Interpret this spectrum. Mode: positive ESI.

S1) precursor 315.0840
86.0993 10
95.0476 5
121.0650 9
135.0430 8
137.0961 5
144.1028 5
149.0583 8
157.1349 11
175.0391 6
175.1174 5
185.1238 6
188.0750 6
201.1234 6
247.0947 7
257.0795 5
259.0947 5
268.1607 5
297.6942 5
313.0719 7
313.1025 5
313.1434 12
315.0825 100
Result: Ion formula probably C15H16NaO6+. It comes off at 1.9 min.

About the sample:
Species: Citrus sinensis
MS platform: maXis 4G
Preparation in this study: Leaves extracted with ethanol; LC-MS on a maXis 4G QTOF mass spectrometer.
Method: maXis 4G LC-MS
Material: leaf
Extract: ethanol
Data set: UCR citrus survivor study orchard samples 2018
